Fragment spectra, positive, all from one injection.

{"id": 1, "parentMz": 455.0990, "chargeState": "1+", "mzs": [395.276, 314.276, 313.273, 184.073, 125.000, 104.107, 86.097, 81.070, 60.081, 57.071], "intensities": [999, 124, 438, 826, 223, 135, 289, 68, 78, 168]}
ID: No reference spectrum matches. Formula: undetermined. Small ions: 104.107 C5H14NO+, 86.097 C5H12N+, 81.070 C6H9+, 60.081 C3H10N+, 57.071 C4H9+. Elutes at 6.4 min.

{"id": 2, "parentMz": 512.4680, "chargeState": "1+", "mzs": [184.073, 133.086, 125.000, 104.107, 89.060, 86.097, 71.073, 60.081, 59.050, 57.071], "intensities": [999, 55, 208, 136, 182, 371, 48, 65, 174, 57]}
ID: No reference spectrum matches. Formula: undetermined. Small ions: 104.107 C5H14NO+, 89.060 C4H9O2+, 86.097 C5H12N+, 60.081 C3H10N+, 59.050 C3H7O+, 57.071 C4H9+. Elutes at 6.4 min.

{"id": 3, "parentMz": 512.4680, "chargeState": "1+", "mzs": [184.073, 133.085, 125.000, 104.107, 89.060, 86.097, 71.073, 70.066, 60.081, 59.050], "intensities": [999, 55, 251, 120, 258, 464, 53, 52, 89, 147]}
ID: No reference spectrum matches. Formula: undetermined. Small ions: 104.107 C5H14NO+, 89.060 C4H9O2+, 86.097 C5H12N+, 70.066 C4H8N+, 60.081 C3H10N+, 59.050 C3H7O+. Elutes at 6.4 min.

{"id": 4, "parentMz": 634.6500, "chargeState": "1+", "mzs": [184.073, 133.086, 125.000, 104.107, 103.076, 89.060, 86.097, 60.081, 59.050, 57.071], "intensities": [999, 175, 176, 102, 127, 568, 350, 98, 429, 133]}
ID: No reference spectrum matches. Formula: undetermined. Small ions: 104.107 C5H14NO+, 89.060 C4H9O2+, 86.097 C5H12N+, 60.081 C3H10N+, 59.050 C3H7O+, 57.071 C4H9+. Elutes at 6.4 min.

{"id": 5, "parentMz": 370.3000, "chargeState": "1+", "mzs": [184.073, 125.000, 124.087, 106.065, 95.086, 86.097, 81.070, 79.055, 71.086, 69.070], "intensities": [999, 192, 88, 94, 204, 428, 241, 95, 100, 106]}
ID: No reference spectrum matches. Formula: undetermined. Small ions: 106.065 C7H8N+, 95.086 C7H11+, 86.097 C5H12N+, 81.070 C6H9+, 79.055 C6H7+, 71.086 C5H11+, 69.070 C5H9+. Elutes at 6.4 min.

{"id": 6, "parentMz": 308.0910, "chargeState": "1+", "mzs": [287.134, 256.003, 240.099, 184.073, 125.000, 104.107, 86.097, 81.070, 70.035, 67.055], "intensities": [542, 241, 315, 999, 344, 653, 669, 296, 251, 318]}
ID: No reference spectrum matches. Candidate ion formulas, none certain: C10H18N3O6S+, score 0.08. Small ions: 104.107 C5H14NO+, 86.097 C5H12N+, 81.070 C6H9+, 67.055 C5H7+. Elutes at 6.4 min.

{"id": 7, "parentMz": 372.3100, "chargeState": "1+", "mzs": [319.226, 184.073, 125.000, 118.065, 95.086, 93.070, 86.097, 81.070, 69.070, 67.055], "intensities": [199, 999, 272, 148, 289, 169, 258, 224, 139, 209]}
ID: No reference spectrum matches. Formula: undetermined. Small ions: 95.086 C7H11+, 93.070 C7H9+, 86.097 C5H12N+, 81.070 C6H9+, 69.070 C5H9+, 67.055 C5H7+. Elutes at 6.4 min.

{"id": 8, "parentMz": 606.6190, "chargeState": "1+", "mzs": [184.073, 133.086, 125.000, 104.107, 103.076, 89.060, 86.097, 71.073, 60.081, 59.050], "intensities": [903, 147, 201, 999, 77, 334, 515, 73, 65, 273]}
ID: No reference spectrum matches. Formula: undetermined. Small ions: 104.107 C5H14NO+, 89.060 C4H9O2+, 86.097 C5H12N+, 60.081 C3H10N+, 59.050 C3H7O+. Elutes at 6.4 min.

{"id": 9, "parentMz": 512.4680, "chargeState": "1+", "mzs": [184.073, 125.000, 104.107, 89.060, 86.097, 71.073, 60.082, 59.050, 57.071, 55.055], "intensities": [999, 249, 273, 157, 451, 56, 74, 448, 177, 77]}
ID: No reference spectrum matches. Formula: undetermined. Small ions: 104.107 C5H14NO+, 89.060 C4H9O2+, 86.097 C5H12N+, 60.082 C3H10N+, 59.050 C3H7O+, 57.071 C4H9+, 55.055 C4H7+. Elutes at 6.4 min.

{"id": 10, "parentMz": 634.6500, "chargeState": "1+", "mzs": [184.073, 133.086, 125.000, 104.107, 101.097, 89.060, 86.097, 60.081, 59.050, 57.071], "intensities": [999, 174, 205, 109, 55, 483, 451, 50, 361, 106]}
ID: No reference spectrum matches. Formula: undetermined. Small ions: 104.107 C5H14NO+, 89.060 C4H9O2+, 86.097 C5H12N+, 59.050 C3H7O+, 57.071 C4H9+. Elutes at 6.3 min.

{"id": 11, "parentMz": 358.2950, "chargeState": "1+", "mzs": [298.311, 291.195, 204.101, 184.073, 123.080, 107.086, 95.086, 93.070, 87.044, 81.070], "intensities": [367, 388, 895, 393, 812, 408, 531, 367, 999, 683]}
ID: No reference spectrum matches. Formula: undetermined. Small ions: 107.086 C8H11+, 95.086 C7H11+, 93.070 C7H9+, 87.044 C4H7O2+, 81.070 C6H9+. Elutes at 6.4 min.

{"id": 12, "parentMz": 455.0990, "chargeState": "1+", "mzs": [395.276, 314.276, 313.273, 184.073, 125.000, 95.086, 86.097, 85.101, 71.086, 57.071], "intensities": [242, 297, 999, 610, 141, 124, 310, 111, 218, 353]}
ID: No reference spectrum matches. Formula: undetermined. Small ions: 95.086 C7H11+, 86.097 C5H12N+, 85.101 C6H13+, 71.086 C5H11+, 57.071 C4H9+. Elutes at 6.4 min.

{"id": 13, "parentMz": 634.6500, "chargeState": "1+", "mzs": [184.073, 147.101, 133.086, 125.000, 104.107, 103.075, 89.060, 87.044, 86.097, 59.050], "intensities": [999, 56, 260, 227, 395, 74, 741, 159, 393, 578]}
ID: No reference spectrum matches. Formula: undetermined. Small ions: 104.107 C5H14NO+, 89.060 C4H9O2+, 87.044 C4H7O2+, 86.097 C5H12N+, 59.050 C3H7O+. Elutes at 6.4 min.

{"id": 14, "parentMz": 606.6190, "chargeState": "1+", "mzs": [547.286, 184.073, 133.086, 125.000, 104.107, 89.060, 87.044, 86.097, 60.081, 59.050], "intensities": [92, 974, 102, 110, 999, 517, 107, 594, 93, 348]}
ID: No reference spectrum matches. Formula: undetermined. Small ions: 104.107 C5H14NO+, 89.060 C4H9O2+, 87.044 C4H7O2+, 86.097 C5H12N+, 60.081 C3H10N+, 59.050 C3H7O+. Elutes at 6.4 min.

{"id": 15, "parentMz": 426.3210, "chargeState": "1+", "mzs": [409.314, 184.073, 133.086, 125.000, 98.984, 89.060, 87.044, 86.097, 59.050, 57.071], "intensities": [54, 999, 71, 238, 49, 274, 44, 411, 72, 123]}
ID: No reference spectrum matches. Formula: undetermined. Small ions: 89.060 C4H9O2+, 86.097 C5H12N+, 59.050 C3H7O+, 57.071 C4H9+. Elutes at 6.4 min.

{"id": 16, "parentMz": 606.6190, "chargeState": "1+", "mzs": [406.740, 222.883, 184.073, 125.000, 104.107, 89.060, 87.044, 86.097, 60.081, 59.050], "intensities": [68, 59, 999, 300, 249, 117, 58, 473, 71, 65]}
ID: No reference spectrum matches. Formula: undetermined. Small ions: 104.107 C5H14NO+, 89.060 C4H9O2+, 87.044 C4H7O2+, 86.097 C5H12N+, 60.081 C3H10N+, 59.050 C3H7O+. Elutes at 6.3 min.

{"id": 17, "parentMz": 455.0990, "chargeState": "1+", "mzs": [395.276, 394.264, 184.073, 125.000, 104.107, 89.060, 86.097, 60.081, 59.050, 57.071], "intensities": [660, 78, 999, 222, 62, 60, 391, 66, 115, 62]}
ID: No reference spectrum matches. Formula: undetermined. Small ions: 104.107 C5H14NO+, 89.060 C4H9O2+, 86.097 C5H12N+, 60.081 C3H10N+, 59.050 C3H7O+, 57.071 C4H9+. Elutes at 6.3 min.

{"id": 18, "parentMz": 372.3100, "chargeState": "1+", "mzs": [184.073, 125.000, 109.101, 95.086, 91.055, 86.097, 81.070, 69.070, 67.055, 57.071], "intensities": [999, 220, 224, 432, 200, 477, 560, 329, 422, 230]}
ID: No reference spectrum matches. Formula: undetermined. Small ions: 109.101 C8H13+, 95.086 C7H11+, 91.055 C7H7+, 86.097 C5H12N+, 81.070 C6H9+, 69.070 C5H9+, 67.055 C5H7+, 57.071 C4H9+. Elutes at 6.4 min.

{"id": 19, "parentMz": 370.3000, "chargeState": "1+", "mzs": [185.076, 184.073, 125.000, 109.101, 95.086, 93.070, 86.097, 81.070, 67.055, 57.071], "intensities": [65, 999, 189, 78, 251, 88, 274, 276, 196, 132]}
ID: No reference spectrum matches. Formula: undetermined. Small ions: 109.101 C8H13+, 95.086 C7H11+, 86.097 C5H12N+, 81.070 C6H9+, 67.055 C5H7+, 57.071 C4H9+. Elutes at 6.3 min.

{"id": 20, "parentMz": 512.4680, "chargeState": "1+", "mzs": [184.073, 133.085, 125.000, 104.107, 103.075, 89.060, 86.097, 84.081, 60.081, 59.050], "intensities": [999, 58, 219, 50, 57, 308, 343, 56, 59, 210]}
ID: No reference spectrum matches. Formula: undetermined. Small ions: 89.060 C4H9O2+, 86.097 C5H12N+, 84.081 C5H10N+, 60.081 C3H10N+, 59.050 C3H7O+. Elutes at 6.3 min.

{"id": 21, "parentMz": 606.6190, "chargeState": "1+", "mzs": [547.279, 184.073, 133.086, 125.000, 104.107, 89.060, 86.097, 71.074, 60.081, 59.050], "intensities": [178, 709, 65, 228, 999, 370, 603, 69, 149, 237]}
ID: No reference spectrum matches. Formula: undetermined. Small ions: 104.107 C5H14NO+, 89.060 C4H9O2+, 86.097 C5H12N+, 60.081 C3H10N+, 59.050 C3H7O+. Elutes at 6.4 min.

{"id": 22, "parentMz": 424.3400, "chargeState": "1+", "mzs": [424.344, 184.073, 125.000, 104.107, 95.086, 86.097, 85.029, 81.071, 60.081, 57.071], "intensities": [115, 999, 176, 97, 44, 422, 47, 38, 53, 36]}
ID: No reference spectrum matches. Formula: undetermined. Small ions: 104.107 C5H14NO+, 86.097 C5H12N+, 60.081 C3H10N+. Elutes at 6.4 min.

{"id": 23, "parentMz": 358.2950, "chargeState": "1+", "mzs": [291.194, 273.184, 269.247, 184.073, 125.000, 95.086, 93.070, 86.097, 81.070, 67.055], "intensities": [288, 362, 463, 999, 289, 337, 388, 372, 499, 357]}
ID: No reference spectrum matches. Formula: undetermined. Small ions: 95.086 C7H11+, 93.070 C7H9+, 86.097 C5H12N+, 81.070 C6H9+, 67.055 C5H7+. Elutes at 6.4 min.

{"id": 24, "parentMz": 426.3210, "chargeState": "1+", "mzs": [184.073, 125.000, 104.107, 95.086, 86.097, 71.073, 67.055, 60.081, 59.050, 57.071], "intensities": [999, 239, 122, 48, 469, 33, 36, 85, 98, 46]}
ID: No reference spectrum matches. Formula: undetermined. Small ions: 104.107 C5H14NO+, 86.097 C5H12N+, 60.081 C3H10N+, 59.050 C3H7O+. Elutes at 6.4 min.

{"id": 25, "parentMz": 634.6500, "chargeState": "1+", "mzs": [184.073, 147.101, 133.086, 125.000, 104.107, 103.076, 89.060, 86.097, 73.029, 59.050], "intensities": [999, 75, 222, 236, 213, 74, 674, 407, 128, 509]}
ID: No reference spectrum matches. Formula: undetermined. Small ions: 104.107 C5H14NO+, 89.060 C4H9O2+, 86.097 C5H12N+, 73.029 C3H5O2+, 59.050 C3H7O+. Elutes at 6.4 min.

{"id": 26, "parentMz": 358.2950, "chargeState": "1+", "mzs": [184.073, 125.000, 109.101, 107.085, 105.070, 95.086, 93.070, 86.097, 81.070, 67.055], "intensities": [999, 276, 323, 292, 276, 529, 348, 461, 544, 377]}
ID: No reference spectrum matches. Formula: undetermined. Small ions: 105.070 C8H9+, 95.086 C7H11+, 93.070 C7H9+, 86.097 C5H12N+, 81.070 C6H9+, 67.055 C5H7+. Elutes at 6.4 min.

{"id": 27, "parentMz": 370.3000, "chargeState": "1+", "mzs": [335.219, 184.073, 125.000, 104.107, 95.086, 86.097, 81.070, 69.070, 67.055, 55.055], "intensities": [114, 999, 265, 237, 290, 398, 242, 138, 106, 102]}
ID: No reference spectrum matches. Formula: undetermined. Small ions: 104.107 C5H14NO+, 95.086 C7H11+, 86.097 C5H12N+, 81.070 C6H9+, 69.070 C5H9+, 67.055 C5H7+, 55.055 C4H7+. Elutes at 6.4 min.

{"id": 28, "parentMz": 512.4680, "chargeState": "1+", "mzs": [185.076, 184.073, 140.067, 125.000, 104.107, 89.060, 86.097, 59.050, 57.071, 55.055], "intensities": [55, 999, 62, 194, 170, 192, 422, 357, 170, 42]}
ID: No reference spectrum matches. Formula: undetermined. Small ions: 104.107 C5H14NO+, 89.060 C4H9O2+, 86.097 C5H12N+, 59.050 C3H7O+, 57.071 C4H9+. Elutes at 6.4 min.

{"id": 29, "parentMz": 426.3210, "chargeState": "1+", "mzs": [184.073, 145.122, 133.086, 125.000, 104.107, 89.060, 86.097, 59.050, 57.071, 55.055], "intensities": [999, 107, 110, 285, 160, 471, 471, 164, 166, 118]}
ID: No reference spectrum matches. Formula: undetermined. Small ions: 104.107 C5H14NO+, 89.060 C4H9O2+, 86.097 C5H12N+, 59.050 C3H7O+, 57.071 C4H9+, 55.055 C4H7+. Elutes at 6.4 min.

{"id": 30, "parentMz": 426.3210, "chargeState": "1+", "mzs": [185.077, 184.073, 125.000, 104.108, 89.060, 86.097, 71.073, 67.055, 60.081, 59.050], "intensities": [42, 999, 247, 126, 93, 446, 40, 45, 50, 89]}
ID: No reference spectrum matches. Formula: undetermined. Small ions: 104.108 C5H14NO+, 89.060 C4H9O2+, 86.097 C5H12N+, 60.081 C3H10N+, 59.050 C3H7O+. Elutes at 6.4 min.

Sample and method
Organism: Papio
Acquired on: Q Exactive
Preparation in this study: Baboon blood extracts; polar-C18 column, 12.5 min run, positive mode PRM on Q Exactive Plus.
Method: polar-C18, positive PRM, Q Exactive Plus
Material: blood
Title: Massive UTEP BB Pos PRM 04192019
